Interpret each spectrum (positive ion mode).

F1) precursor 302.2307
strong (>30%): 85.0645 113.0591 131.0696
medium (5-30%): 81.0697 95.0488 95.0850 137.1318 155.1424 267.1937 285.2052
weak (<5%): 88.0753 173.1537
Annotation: Low-mass fragments fit 155.1424 C10H19O+, 137.1318 C10H17+, 131.0696 C6H11O3+, 113.0591 C6H9O2+, 95.0850 C7H11+, 95.0488 C6H7O+, 85.0645 C5H9O+, 81.0697 C6H9+. It comes off at 9.9 min.

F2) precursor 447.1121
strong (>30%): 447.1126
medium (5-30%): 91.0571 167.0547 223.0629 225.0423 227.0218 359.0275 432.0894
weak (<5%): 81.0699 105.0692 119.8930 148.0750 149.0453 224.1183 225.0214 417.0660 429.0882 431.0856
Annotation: Likely siloxane background ion. (p = 0.95). It comes off at 10.3 min.

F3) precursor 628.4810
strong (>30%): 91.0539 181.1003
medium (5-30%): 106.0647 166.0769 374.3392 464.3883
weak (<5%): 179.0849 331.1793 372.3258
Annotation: Low-mass fragments fit 106.0647 C7H8N+, 91.0539 C7H7+. Commonly read as 91.0539 (benzyl or tropylium), though other structures fit. It comes off at 12.4 min.

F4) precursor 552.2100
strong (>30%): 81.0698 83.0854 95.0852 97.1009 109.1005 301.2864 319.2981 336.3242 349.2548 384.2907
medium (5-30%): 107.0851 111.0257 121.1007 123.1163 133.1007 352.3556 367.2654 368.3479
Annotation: Low-mass fragments fit 133.1007 C10H13+, 123.1163 C9H15+, 121.1007 C9H13+, 109.1005 C8H13+, 107.0851 C8H11+, 97.1009 C7H13+, 95.0852 C7H11+, 83.0854 C6H11+, 81.0698 C6H9+. It comes off at 11.2 min.

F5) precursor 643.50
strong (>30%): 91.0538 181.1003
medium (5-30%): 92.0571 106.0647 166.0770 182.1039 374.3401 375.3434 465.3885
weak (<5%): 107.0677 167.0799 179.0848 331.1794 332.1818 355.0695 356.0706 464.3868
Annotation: Low-mass fragments fit 106.0647 C7H8N+, 91.0538 C7H7+. Commonly read as 91.0538 (benzyl or tropylium), though other structures fit. It comes off at 12.3 min.

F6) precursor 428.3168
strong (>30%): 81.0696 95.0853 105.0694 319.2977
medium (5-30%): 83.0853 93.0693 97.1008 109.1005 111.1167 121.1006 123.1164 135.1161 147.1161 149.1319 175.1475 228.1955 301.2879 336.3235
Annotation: Low-mass fragments fit 149.1319 C11H17+, 147.1161 C11H15+, 135.1161 C10H15+, 123.1164 C9H15+, 121.1006 C9H13+, 111.1167 C8H15+, 109.1005 C8H13+, 105.0694 C8H9+, 97.1008 C7H13+, 95.0853 C7H11+, 93.0693 C7H9+, 83.0853 C6H11+, 81.0696 C6H9+. It comes off at 11.0 min.

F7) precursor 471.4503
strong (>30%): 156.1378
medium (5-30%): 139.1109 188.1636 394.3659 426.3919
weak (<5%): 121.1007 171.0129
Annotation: Low-mass fragments fit 156.1378 C9H18NO+, 139.1109 C9H15O+. It comes off at 12.0 min.

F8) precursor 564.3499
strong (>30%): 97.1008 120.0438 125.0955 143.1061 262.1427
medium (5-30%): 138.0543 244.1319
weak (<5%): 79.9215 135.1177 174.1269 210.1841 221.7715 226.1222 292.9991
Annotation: Low-mass fragments fit 143.1061 C8H15O2+, 138.0543 C7H8NO2+, 125.0955 C8H13O+, 97.1008 C7H13+. It comes off at 10.8 min.

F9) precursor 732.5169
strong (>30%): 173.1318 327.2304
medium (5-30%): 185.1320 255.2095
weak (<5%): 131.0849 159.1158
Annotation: Low-mass fragments fit 173.1318 C13H17+. It comes off at 11.7 min.

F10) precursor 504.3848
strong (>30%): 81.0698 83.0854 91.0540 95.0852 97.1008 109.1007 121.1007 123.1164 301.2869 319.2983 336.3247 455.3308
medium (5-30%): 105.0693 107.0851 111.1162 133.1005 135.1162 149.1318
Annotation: Low-mass fragments fit 149.1318 C11H17+, 135.1162 C10H15+, 133.1005 C10H13+, 123.1164 C9H15+, 121.1007 C9H13+, 111.1162 C8H15+, 109.1007 C8H13+, 107.0851 C8H11+, 105.0693 C8H9+, 97.1008 C7H13+, 95.0852 C7H11+, 91.0540 C7H7+, 83.0854 C6H11+, 81.0698 C6H9+. Commonly read as 91.0540 (benzyl or tropylium), though other structures fit. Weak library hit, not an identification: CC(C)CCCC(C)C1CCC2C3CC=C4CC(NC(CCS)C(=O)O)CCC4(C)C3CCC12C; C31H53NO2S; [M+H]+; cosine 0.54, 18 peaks. It comes off at 12.3 min.

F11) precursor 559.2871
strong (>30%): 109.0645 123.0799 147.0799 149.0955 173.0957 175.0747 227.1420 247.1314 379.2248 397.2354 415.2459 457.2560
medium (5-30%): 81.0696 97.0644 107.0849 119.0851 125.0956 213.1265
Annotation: Low-mass fragments fit 149.0955 C10H13O+, 125.0956 C8H13O+, 123.0799 C8H11O+, 119.0851 C9H11+, 109.0645 C7H9O+, 107.0849 C8H11+, 97.0644 C6H9O+, 81.0696 C6H9+. It comes off at 9.9 min.

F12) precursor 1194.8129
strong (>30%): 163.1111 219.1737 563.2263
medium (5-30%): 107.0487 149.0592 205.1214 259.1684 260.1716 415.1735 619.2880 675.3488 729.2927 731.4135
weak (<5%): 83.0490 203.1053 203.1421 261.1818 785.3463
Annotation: Low-mass fragments fit 163.1111 C11H15O+, 107.0487 C7H7O+. It comes off at 12.1 min.

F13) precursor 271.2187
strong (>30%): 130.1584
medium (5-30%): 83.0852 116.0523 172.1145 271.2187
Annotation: Low-mass fragments fit 130.1584 C8H20N+, 83.0852 C6H11+. It comes off at 10.6 min.

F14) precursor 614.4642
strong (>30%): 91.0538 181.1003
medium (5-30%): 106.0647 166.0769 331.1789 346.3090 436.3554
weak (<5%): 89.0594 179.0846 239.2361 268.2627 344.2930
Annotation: Low-mass fragments fit 106.0647 C7H8N+, 91.0538 C7H7+. Commonly read as 91.0538 (benzyl or tropylium), though other structures fit. It comes off at 10.9 min.

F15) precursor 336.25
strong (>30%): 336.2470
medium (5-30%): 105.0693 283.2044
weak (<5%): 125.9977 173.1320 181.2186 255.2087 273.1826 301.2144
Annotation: Low-mass fragments fit 105.0693 C8H9+. It comes off at 9.9 min.

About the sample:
Source given for the study: environmental samples
Acquired on: Q Exactive
Method: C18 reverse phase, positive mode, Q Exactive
Material: soil dissolved organic matter
Setting: Amazon rain-forest soil
Extract: solid phase extraction (PPL), methanol
Study: Soil DOM
Accession: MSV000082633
